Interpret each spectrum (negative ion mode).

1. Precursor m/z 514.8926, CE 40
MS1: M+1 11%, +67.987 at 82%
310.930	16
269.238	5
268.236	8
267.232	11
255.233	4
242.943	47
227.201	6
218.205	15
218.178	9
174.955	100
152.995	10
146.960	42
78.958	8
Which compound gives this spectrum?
Reads as inorganic or metal-containing ion. This scan alone may not settle the call. Confidence 0.78. tR 11.2 min.

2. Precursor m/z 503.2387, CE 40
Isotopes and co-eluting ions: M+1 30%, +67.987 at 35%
503.239	4	C22H41NaO9P- (precursor)
435.251	53
267.233	100	C17H31O2-
167.010	4
152.995	4
110.984	5
78.958	10	O3P-
What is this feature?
Probably LPA 18:1, C21H41O7P, as [M-H+HCOONa]-. Another ion of the same compound would help confirm this. Confidence 0.77. tR 11.2 min.

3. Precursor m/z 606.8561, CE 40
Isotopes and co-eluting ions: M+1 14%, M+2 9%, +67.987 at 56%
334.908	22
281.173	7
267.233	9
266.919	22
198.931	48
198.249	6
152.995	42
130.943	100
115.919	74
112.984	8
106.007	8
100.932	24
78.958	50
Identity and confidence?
Reads as inorganic or metal-containing ion. Confidence 0.80. tR 11.2 min.

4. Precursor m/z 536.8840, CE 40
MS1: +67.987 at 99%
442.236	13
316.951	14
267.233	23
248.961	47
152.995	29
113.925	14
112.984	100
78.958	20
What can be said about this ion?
Reads as inorganic or metal-containing ion. Confidence 0.80. tR 11.2 min.

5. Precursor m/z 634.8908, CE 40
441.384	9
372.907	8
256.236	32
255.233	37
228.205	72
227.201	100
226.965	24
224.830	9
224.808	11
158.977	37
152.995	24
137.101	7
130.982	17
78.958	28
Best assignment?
Reads as inorganic or metal-containing ion. This scan alone may not settle the call. Confidence 0.78. The spectrum may be mixed. tR 11.2 min.

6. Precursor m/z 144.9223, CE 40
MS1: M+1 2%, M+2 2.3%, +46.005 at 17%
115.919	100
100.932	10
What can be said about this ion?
Likely iron adduct ion: FeC2HO4-. This scan alone may not settle the call. Confidence 0.94. tR 11.2 min.

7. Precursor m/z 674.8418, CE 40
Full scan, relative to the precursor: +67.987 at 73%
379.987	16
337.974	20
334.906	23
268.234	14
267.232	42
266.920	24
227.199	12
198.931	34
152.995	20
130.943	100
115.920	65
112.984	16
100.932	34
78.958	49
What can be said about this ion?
Reads as inorganic or metal-containing ion. Confidence 0.80. tR 11.2 min.

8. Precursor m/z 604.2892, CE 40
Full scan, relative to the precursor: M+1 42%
561.308	6
560.298	37	C27H47NO9P-
421.239	15
292.060	10
268.238	14
267.234	60	C17H31O2-
248.962	7	C3H6O11P-
218.918	12	CO11P-
218.892	23
152.995	100	C3H6O5P-
112.984	25
94.062	5
78.958	60	O3P-
Annotation?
Tentative composition C28H47NO11P-. tR 11.2 min.

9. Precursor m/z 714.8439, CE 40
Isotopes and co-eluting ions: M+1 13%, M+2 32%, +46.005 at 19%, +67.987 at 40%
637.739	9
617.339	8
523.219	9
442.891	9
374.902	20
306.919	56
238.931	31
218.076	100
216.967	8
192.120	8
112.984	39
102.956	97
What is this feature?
Likely salt cluster ion: C10H10O20ClNa10-. This scan alone may not settle the call. Confidence 0.76. tR 11.2 min.

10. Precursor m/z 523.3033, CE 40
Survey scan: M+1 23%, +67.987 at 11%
523.303	41	C25H48O9P- (precursor)
295.299	6	C20H39O-
295.264	100	C19H35O2-
257.149	4	C10H26O5P-
250.961	6
248.962	12
152.995	15	C3H6O5P-
114.989	11
112.984	38
78.958	11	O3P-
What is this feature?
A weak lead: LPG 19:1, C25H49O9P, [M-H]-. Confidence 0.59. tR 11.2 min.

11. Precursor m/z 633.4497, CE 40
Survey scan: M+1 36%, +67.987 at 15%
633.446	17	C34H66O8P- (precursor)
255.233	40	C16H31O2-
227.201	100	C14H27O2-
110.984	5	CH4O4P-
78.958	8	O3P-
Best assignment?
Likely formula C34H67O8P ([M-H]-, ion C34H66O8P-). Likely class: Glycerophospholipids. Confidence 0.97. tR 11.2 min.
Structure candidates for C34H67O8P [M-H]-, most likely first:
CCCCCCCCCCCCCCCC(=O)OCC(COP(=O)(O)OC)OC(=O)CCCCCCCCCCCCC, p=0.28
CCCCCCCCCCCCCCCC(=O)OC(COC(=O)CCCCCCCCCCCCC)COP(=O)(O)OC, p=0.22
something else, p=0.50

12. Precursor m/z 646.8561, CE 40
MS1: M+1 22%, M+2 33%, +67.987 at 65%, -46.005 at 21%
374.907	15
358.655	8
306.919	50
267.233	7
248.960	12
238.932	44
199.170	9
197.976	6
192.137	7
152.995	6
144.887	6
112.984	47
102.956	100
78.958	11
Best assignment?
Reads as inorganic or metal-containing ion. Confidence 0.80. tR 11.2 min.

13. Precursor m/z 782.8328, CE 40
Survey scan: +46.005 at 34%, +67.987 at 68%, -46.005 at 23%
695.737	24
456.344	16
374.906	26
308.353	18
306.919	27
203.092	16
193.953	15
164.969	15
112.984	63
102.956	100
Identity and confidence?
Likely salt cluster ion: C11H11O22ClNa11-. Confidence 0.78. tR 11.2 min.

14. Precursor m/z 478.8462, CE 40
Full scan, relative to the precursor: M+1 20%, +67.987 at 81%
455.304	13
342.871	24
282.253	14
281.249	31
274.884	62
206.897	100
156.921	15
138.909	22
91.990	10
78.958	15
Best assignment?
Reads as inorganic or metal-containing ion. Confidence 0.80. tR 11.2 min.

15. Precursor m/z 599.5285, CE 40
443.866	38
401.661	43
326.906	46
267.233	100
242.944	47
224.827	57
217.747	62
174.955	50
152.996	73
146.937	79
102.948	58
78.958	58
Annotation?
Reads as inorganic or metal-containing ion. Confidence 0.65. The spectrum may be mixed. tR 11.2 min.

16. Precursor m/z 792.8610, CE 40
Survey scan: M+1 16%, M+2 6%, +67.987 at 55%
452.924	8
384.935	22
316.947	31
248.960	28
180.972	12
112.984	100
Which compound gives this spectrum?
Likely salt cluster ion: C12H8O20F6Na9-. Confidence 0.64. tR 11.2 min.

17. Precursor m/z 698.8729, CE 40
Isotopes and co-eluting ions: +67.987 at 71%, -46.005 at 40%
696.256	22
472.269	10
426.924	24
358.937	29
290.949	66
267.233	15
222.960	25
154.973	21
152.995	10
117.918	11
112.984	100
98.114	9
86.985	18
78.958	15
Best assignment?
Reads as inorganic or metal-containing ion. Confidence 0.80. tR 11.2 min.

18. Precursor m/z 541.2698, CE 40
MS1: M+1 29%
492.077	10
473.282	100
224.839	9
224.816	17
217.970	37
217.932	10
205.160	13	C14H21O-
200.880	12
152.994	12
132.978	12
108.016	8
78.958	9	O3P-
Identity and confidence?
Likely formula C28H43O4P ([M-H+HCOONa]-, ion C29H43NaO6P-). Another ion of the same compound would help confirm this. Confidence 0.82. tR 11.2 min.

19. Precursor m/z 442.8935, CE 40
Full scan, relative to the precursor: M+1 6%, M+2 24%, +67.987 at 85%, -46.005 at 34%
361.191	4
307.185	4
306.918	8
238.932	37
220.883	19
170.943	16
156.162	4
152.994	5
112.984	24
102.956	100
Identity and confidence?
Reads as inorganic or metal-containing ion. Confidence 0.80. tR 11.2 min.

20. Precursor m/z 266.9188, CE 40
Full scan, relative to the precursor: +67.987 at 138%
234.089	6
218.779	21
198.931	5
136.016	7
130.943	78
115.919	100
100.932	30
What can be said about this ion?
Reads as inorganic or metal-containing ion. Confidence 0.80. tR 11.2 min.

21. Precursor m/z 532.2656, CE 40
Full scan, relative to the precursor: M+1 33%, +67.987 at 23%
532.268	6	C23H44NNaO9P- (precursor)
464.278	69
334.133	4
328.895	5
267.233	100	C17H31O2-
227.201	18	C14H27O2-
218.229	42
218.203	8
196.038	5
194.876	5
191.946	5
152.995	7
128.166	5
78.958	17	O3P-
Best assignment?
A weak lead: LPE 17:1, C22H44NO7P, [M-H+HCOONa]-. Another ion of the same compound would help confirm this. Confidence 0.51. tR 11.2 min.

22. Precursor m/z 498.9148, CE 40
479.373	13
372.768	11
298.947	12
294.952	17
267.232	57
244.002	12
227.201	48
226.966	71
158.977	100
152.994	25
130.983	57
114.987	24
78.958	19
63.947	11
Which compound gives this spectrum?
Reads as inorganic or metal-containing ion. Confidence 0.80. The spectrum may be mixed. tR 11.2 min.

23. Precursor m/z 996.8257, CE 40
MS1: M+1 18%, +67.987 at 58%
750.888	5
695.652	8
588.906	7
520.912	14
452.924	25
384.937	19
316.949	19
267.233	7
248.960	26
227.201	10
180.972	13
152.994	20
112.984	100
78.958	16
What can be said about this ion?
Likely salt cluster ion: C15H15O30Na14-. Confidence 0.60. tR 11.2 min.

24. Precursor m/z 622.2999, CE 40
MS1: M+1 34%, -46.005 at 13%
557.176	12
464.280	56
449.266	11	C22H42O7P-
328.742	12
267.233	87	C17H31O2-
218.154	100	C14H20NO-
218.129	16
157.013	11	C6H5O5-
152.995	45	C3H6O5P-
119.078	10
112.985	18
112.016	13	CH7NO3P-
78.958	44	O3P-
Which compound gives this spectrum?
The ion is C28H49NO12P-. Likely class: Glycerophospholipids. This scan alone may not settle the call. Confidence 0.93. tR 11.2 min.

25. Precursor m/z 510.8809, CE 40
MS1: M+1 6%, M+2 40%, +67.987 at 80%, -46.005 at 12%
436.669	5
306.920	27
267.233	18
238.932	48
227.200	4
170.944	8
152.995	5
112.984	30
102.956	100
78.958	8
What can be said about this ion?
Reads as inorganic or metal-containing ion. Confidence 0.80. tR 11.2 min.

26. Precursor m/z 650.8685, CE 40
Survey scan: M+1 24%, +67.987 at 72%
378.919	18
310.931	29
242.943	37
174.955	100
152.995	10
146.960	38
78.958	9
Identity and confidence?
Reads as inorganic or metal-containing ion. Confidence 0.80. tR 11.2 min.

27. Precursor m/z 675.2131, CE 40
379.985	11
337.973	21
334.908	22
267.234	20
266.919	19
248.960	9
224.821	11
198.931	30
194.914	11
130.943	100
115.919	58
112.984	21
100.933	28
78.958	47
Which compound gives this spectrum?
No confident formula. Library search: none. The spectrum may be mixed. tR 11.2 min.

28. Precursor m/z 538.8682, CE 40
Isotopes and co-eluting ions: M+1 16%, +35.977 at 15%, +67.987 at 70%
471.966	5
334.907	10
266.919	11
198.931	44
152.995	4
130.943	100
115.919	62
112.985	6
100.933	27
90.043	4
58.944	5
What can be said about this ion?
Reads as inorganic or metal-containing ion. Confidence 0.80. tR 11.2 min.

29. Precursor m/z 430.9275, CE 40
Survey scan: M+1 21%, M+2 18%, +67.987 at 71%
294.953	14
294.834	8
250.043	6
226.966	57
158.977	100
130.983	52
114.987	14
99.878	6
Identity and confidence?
Reads as inorganic or metal-containing ion. Confidence 0.80. tR 11.2 min.

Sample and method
Source: Edwardsiella tarda
Acquired on: Agilent 6470A
Preparation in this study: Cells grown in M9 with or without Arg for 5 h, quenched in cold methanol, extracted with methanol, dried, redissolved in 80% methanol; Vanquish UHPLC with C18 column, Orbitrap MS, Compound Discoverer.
Treatment: exogenous L-arginine
Medium: M9 minimal medium
Material: Bacterial cells
Strain: ATCC 15947
Time: 5 h
Study: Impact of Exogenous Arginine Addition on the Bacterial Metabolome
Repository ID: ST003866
